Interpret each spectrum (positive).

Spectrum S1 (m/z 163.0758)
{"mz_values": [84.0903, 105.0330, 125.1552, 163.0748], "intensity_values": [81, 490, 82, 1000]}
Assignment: Tentative composition C10H11O2+. (p = 0.64). Elutes at 4.8 min.
Assigned peaks: m/z 105.0330 C7H5O+ (loss of C3H6O) | m/z 163.0748 C10H11O2+ (precursor)
Possible structures for C10H10O2 [M+H]+ (probability): 1-(7-methoxycyclohepta-1,3,4,6-tetraen-1-yl)ethanone, COC1=CC=C=CC=C1C(C)=O (0.18) | Allyl benzoate, C=CCOC(=O)c1ccccc1 (0.10) | Benzoylacetone, CC(=O)CC(=O)c1ccccc1 (0.07) | not listed (0.65)

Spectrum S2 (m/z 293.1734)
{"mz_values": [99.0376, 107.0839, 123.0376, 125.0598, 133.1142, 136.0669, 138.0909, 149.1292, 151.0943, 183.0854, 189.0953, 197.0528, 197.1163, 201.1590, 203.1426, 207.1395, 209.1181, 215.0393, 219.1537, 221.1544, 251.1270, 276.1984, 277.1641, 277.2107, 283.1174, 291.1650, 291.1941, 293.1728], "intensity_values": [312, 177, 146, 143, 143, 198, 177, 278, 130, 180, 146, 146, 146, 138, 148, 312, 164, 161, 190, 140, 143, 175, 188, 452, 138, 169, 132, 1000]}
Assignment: Tentative composition C17H25O4+. A better scan would help confirm this. Much of the strong signal is not assigned to this ion. Elutes at 4.7 min.

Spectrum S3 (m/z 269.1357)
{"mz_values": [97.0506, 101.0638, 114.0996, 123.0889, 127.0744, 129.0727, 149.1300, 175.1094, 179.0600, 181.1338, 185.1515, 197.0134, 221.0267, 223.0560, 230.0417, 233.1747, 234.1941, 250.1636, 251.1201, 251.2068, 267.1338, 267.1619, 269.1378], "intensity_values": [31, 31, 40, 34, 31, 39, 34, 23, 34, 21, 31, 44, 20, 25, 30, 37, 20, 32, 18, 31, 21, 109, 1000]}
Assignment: The ion is C12H22NaO5+. This ion alone may not settle the call. Elutes at 4.8 min.

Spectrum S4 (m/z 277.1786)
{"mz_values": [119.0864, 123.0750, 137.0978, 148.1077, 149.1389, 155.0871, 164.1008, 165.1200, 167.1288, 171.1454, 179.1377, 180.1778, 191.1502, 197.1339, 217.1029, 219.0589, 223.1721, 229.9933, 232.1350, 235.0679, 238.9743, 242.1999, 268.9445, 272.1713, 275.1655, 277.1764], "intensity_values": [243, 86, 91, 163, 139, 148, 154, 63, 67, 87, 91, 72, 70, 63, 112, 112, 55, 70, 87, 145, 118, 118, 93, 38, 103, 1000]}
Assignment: Tentative composition C15H26NaO3+. A better scan would help confirm this. Elutes at 4.8 min.

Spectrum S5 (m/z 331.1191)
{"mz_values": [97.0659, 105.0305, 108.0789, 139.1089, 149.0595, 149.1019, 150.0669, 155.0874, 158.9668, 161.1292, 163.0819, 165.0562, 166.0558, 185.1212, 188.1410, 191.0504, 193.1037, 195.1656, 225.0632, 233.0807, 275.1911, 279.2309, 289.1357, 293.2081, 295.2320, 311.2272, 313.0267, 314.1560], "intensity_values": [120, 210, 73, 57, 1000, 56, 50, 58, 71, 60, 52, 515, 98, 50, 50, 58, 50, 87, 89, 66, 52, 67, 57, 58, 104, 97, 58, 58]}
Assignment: Likely formula C18H18O6 ([M+H]+, ion C18H19O6+). Likely class: Benzene and substituted derivatives. A better scan would help confirm this. (p = 0.91). Elutes at 4.7 min.
Assigned peaks: m/z 97.0659 C6H9O+ | m/z 149.0595 C9H9O2+ | m/z 165.0562 C9H9O3+ | m/z 233.0807 C13H13O4+ (loss of C5H6O2)
Possible structures for C18H18O6 [M+H]+ (probability): O=C(OCCOCCOC(=O)c1ccc(O)cc1)c1ccccc1 (in silico) (0.07) | O=C(OCCOCCOC(=O)c1ccccc1O)c1ccccc1 (in silico) (0.04) | not listed (0.89)

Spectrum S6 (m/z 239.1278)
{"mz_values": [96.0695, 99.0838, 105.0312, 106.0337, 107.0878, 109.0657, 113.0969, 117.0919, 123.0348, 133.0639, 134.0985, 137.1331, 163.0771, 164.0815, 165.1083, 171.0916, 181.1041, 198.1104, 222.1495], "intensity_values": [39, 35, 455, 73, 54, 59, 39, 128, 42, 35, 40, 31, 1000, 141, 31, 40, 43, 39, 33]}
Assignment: Likely formula C13H18O4 ([M+H]+, ion C13H19O4+). Likely class: Benzene and substituted derivatives. A better scan would help confirm this. (p = 0.93). Elutes at 4.8 min.
Assigned peaks: m/z 109.0657 C7H9O+ | m/z 117.0919 C6H13O2+ | m/z 163.0771 C10H11O2+ (loss of C3H8O2)
Possible structures for C13H18O4 [M+H]+ (probability): 1-(2-hydroxypropoxy)propan-2-yl benzoate, CC(O)COCC(C)OC(=O)c1ccccc1 (0.17) | 1-(1-hydroxypropan-2-yloxy)propan-2-yl benzoate, CC(CO)OCC(C)OC(=O)c1ccccc1 (0.08) | 2-(2-hydroxypropoxy)propyl benzoate, CC(O)COC(C)COC(=O)c1ccccc1 (0.08) | 3-(3-hydroxypropoxy)propyl benzoate, O=C(OCCCOCCCO)c1ccccc1 (0.05) | 2-(1-hydroxypropan-2-yloxy)propyl benzoate, CC(CO)OC(C)COC(=O)c1ccccc1 (0.04) | not listed (0.58)

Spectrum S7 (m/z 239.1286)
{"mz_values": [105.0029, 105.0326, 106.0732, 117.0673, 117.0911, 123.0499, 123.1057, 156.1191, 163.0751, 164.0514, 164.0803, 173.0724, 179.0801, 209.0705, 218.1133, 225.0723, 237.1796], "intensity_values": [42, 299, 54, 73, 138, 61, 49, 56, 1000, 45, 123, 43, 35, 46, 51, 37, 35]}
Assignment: Likely formula C13H18O4 ([M+H]+, ion C13H19O4+). A better scan would help confirm this. (p = 0.92). Elutes at 4.8 min.
Assigned peaks: m/z 105.0326 C7H5O+ | m/z 117.0911 C6H13O2+ | m/z 163.0751 C10H11O2+ (loss of C3H8O2)

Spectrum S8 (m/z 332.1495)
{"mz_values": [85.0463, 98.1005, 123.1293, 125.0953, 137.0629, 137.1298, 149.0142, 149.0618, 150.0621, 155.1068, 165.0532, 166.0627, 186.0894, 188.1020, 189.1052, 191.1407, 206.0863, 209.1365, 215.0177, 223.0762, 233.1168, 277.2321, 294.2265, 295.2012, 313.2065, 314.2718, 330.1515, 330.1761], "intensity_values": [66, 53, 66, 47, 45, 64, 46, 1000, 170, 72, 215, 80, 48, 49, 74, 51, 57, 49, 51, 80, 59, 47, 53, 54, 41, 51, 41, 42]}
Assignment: Tentative composition C18H22NO5+. A better scan would help confirm this. Much of the strong signal is not assigned to this ion. Elutes at 4.8 min.

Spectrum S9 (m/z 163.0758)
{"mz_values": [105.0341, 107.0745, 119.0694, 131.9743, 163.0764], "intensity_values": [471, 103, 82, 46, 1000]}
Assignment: The ion is C10H11O2+. A better scan would help confirm this. (p = 0.97). Elutes at 4.7 min.
Assigned peaks: m/z 105.0341 C7H5O+ (loss of C3H6O) | m/z 163.0764 C10H11O2+ (precursor)
Possible structures (probability): Benzoylacetone, CC(=O)CC(=O)c1ccccc1 as [M+H]+ (0.15) | Allyl benzoate, C=CCOC(=O)c1ccccc1 as [M+H]+ (0.10) | 3-hydroxypropyl benzoate, O=C(OCCCO)c1ccccc1 as [M+H-H2O]+ (0.03) | not listed (0.72)

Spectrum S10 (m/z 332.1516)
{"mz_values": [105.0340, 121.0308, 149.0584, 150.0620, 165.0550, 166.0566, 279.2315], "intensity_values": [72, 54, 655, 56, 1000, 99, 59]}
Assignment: Tentative composition C18H22NO5+. A better scan would help confirm this. (p = 0.84). Elutes at 4.7 min.
Assigned peaks: m/z 105.0340 C7H5O+ | m/z 149.0584 C9H9O2+ | m/z 165.0550 C9H9O3+

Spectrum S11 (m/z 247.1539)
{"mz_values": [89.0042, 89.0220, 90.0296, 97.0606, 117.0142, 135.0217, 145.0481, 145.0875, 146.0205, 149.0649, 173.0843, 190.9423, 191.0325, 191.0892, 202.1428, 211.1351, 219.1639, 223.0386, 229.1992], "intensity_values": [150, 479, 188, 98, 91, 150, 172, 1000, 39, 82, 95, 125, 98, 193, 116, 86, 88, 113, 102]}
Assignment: Likely formula C12H22O5 ([M+H]+, ion C12H23O5+). A better scan would help confirm this. (p = 0.93). Elutes at 4.8 min.
Assigned peaks: m/z 89.0220 C3H5O3+ | m/z 145.0481 C6H9O4+ | m/z 145.0875 C7H13O3+ | m/z 211.1351 C12H19O3+ (loss of 2 H2O)
Possible structures for C12H22O5 [M+H]+ (probability): dibutyl (s)-malate, CCCCOC(=O)CC(O)C(=O)OCCCC (0.17) | butyl 2-(2-butoxy-2-oxoethoxy)acetate, CCCCOC(=O)COCC(=O)OCCCC (0.05) | not listed (0.78)

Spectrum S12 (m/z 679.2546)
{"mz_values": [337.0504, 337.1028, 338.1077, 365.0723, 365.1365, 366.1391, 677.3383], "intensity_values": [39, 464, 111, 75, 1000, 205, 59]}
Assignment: Candidate ion formulas, none certain: C33H43O15+ 0.34; C28H43N2O17+ 0.09. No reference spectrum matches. Elutes at 4.8 min.

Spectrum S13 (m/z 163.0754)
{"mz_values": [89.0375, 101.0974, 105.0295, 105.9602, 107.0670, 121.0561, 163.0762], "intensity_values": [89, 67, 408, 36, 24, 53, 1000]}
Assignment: Tentative composition C10H11O2+. May be an in-source fragment. Elutes at 4.7 min.

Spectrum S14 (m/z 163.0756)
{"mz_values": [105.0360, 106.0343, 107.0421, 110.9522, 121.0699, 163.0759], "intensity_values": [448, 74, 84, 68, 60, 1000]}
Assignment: The ion is C10H11O2+. A better scan would help confirm this. Elutes at 4.7 min.

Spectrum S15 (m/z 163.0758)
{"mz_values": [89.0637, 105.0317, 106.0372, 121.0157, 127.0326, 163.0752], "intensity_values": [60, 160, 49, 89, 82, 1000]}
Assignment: The ion is C10H11O2+. A better scan would help confirm this. Elutes at 4.6 min.

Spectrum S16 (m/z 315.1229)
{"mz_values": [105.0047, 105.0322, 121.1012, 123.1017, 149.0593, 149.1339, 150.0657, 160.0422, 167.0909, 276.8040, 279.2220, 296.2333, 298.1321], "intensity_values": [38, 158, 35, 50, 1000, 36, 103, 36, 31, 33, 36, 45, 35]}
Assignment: Likely Diethylene glycol dibenzoate, O=C(OCCOCCOC(=O)c1ccccc1)c1ccccc1 (C18H18O5, [M+H]+). A better scan would help confirm this. (p = 0.87). Elutes at 4.8 min.
Assigned peaks: m/z 105.0322 C7H5O+ benzoyl | m/z 149.0593 C9H9O2+ (*CCOC(=O)c1ccccc1)
Possible structures for C18H18O5 [M+H]+ (probability): Diethylene glycol dibenzoate, O=C(OCCOCCOC(=O)c1ccccc1)c1ccccc1 (0.87) | not listed (0.13)

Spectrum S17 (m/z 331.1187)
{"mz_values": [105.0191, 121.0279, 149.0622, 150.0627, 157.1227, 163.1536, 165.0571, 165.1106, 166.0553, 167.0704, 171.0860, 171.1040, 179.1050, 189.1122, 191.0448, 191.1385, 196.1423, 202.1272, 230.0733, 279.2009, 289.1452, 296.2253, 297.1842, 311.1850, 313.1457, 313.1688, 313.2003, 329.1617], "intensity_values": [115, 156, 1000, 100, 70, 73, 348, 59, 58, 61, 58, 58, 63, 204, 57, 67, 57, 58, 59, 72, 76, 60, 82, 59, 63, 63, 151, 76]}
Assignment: Tentative composition C18H19O6+. A better scan would help confirm this. Much of the strong signal is not assigned to this ion. Elutes at 4.7 min.

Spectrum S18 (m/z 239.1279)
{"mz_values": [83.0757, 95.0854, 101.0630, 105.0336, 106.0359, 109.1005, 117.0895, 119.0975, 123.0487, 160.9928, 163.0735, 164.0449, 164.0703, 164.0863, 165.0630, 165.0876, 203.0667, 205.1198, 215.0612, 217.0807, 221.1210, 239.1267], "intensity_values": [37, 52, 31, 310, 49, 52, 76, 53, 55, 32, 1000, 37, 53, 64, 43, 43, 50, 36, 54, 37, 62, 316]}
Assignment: The ion is C13H19O4+. A better scan would help confirm this. Much of the strong signal is not assigned to this ion. Elutes at 4.7 min.

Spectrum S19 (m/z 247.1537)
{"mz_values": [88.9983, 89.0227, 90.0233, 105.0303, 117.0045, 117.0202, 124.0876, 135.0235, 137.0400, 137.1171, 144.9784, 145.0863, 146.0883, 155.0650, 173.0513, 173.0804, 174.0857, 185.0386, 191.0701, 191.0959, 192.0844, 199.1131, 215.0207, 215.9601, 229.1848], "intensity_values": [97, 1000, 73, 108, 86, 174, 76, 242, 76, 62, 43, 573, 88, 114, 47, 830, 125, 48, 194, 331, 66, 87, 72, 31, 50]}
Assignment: Likely formula C12H22O5 ([M+H]+, ion C12H23O5+). A better scan would help confirm this. (p = 0.93). Elutes at 4.8 min.
Assigned peaks: m/z 89.0227 C3H5O3+ | m/z 145.0863 C7H13O3+ | m/z 173.0804 C8H13O4+ (loss of C4H10O)
Possible structures for C12H22O5 [M+H]+ (probability): dibutyl (s)-malate, CCCCOC(=O)CC(O)C(=O)OCCCC (0.17) | butyl 2-(2-butoxy-2-oxoethoxy)acetate, CCCCOC(=O)COCC(=O)OCCCC (0.05) | not listed (0.78)

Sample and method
Species: Homo sapiens
Acquired on: maXis
Method: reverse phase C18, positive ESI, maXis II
Treatment: decomposition of donor body outdoors
Extract: 80% methanol
Material: skin swab
Clinical group: deceased
Dataset: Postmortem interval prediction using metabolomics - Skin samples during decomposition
